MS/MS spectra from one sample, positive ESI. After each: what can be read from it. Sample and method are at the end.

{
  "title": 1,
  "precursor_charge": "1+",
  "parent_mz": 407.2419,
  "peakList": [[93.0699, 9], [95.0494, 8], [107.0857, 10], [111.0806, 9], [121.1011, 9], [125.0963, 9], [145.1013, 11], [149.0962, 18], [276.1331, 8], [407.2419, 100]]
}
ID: Candidate ion formulas, none certain: C23H35O6+, score 0.72. Top candidate: [M+H]+ of C23H34O6. Assuming C23H35O6+: fragments: 149.0962 C10H13O+, 145.1013 C11H13+, 125.0963 C8H13O+, 111.0806 C7H11O+, 107.0857 C8H11+, 95.0494 C6H7O+, 93.0699 C7H9+. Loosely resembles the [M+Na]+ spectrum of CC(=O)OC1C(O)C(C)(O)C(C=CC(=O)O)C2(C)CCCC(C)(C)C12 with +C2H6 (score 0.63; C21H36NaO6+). Observed at 4.3 min.

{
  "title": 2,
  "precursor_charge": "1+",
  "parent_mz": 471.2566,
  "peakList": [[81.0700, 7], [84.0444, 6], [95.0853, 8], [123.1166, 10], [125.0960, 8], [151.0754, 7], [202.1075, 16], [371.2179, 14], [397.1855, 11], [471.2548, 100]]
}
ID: Small ions: 125.0960 C8H13O+, 123.1166 C9H15+, 95.0853 C7H11+, 84.0444 C4H6NO+, 81.0700 C6H9+. Possible markers: 84.0444 (glutamate or glutamine fragment). Observed at 4.3 min.

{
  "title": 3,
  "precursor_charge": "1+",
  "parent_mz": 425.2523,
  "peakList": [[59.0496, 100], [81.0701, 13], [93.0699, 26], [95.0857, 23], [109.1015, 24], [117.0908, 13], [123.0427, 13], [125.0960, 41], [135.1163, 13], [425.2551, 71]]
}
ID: Candidate ion formulas, none certain: C23H37O7+, score 0.74. Assuming C23H37O7+: main product ions: 135.1163 C10H15+, 125.0960 C8H13O+, 117.0908 C6H13O2+, 109.1015 C8H13+, 95.0857 C7H11+, 93.0699 C7H9+, 81.0701 C6H9+, 59.0496 C3H7O+. Observed at 4.3 min.

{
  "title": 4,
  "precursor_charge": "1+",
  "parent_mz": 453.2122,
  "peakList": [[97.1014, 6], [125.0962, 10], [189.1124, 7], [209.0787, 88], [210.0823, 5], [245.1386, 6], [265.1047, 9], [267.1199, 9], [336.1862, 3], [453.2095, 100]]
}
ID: Small ions: 125.0962 C8H13O+, 97.1014 C7H13+. Observed at 4.3 min.

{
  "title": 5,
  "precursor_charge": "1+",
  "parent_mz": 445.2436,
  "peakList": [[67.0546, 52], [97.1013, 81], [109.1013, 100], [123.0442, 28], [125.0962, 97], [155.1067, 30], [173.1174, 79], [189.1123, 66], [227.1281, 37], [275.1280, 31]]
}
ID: C22H37O9+; most likely C22H36O9 as [M+H]+. No structure assigned. Confidence 0.71. Observed at 4.3 min.
Peak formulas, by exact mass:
227.1281 = C12H19O4+
189.1123 = C9H17O4+
173.1174 = C9H17O3+
155.1067 = C9H15O2+
125.0962 = C8H13O+
123.0442 = C7H7O2+
109.1013 = C8H13+
97.1013 = C7H13+
67.0546 = C5H7+

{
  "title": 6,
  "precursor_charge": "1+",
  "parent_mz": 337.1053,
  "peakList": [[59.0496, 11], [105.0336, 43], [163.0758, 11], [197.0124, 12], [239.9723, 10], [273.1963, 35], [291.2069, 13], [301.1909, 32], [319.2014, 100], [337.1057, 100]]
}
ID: Tentative composition C18H18NaO5+. This scan alone may not settle the call. Observed at 4.3 min.

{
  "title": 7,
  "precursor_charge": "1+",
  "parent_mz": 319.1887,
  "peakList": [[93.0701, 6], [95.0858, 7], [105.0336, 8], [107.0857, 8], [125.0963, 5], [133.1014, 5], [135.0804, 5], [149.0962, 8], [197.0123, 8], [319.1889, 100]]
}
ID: Small ions: 149.0962 C10H13O+, 135.0804 C9H11O+, 133.1014 C10H13+, 125.0963 C8H13O+, 107.0857 C8H11+, 95.0858 C7H11+, 93.0701 C7H9+. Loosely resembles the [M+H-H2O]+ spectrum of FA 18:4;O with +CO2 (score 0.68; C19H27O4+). Observed at 4.3 min.

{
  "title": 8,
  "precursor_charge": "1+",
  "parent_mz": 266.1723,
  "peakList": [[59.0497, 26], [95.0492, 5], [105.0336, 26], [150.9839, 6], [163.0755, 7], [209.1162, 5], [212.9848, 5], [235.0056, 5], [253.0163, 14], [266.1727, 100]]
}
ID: Tentative composition C13H25NNaO3+. This ion alone may not settle the call. Confidence 0.64. Observed at 4.3 min.
Peak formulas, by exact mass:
266.1727 = C13H25NNaO3+ precursor
105.0336 = C7H5O+
95.0492 = C6H7O+
59.0497 = C3H7O+

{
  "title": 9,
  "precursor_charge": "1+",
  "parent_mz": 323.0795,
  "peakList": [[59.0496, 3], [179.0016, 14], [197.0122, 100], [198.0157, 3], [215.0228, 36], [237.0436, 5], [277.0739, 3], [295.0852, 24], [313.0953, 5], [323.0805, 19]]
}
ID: Likely metal adduct ion. Confidence 0.71. Observed at 4.3 min.

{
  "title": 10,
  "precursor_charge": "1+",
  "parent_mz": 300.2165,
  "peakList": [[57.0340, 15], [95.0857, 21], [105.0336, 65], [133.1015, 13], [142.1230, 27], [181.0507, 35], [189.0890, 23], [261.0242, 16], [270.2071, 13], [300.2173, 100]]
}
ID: Tentative composition C16H30NO4+. Confidence 0.85. Observed at 4.3 min.
Peak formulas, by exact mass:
300.2173 = C16H30NO4+ precursor
270.2071 = C15H28NO3+
133.1015 = C10H13+
105.0336 = C7H5O+
95.0857 = C7H11+
57.0340 = C3H5O+

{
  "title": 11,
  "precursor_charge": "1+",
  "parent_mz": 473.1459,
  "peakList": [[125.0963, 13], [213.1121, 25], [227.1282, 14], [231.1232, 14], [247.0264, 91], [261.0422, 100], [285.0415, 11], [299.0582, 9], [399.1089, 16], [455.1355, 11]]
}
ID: Neutral losses: H2O to 455.1355. Small ions: 125.0963 C8H13O+. Candidate ion formulas, none certain: C25H21N4O6+, score 0.18. Observed at 4.3 min.

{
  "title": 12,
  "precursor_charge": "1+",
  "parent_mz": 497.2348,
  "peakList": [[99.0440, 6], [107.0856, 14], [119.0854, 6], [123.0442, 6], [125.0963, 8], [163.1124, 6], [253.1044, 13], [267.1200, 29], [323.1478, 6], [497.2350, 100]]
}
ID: Small ions: 163.1124 C11H15O+, 125.0963 C8H13O+, 123.0442 C7H7O2+, 119.0854 C9H11+, 107.0856 C8H11+, 99.0440 C5H7O2+. Observed at 4.3 min.

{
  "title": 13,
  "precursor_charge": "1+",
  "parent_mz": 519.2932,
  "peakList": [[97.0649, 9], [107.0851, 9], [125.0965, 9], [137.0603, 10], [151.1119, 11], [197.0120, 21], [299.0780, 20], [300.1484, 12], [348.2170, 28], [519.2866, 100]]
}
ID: Small ions: 151.1119 C10H15O+, 137.0603 C8H9O2+, 125.0965 C8H13O+, 107.0851 C8H11+, 97.0649 C6H9O+. Observed at 4.3 min.

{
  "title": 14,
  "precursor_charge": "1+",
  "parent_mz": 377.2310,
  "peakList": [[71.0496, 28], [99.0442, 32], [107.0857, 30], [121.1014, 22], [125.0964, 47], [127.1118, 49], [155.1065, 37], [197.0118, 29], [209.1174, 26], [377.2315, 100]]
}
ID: Tentative composition C22H33O5+. Confidence 0.84. Observed at 4.3 min.
Peak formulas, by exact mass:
377.2315 = C22H33O5+ precursor
209.1174 = C12H17O3+
155.1065 = C9H15O2+
127.1118 = C8H15O+
125.0964 = C8H13O+
107.0857 = C8H11+
99.0442 = C5H7O2+
71.0496 = C4H7O+

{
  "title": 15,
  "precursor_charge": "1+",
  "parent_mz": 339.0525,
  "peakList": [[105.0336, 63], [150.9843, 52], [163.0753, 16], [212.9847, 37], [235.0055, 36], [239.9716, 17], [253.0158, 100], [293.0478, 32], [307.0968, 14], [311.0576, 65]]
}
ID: Probably not a sample metabolite as such: iron adduct ion, FeC14H19O6+. Confidence 0.56. Observed at 4.3 min.

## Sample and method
Mass spectrometer: Q Exactive
Run type: blank
Method: C18 RP-UHPLC Q Exactive positive
Title: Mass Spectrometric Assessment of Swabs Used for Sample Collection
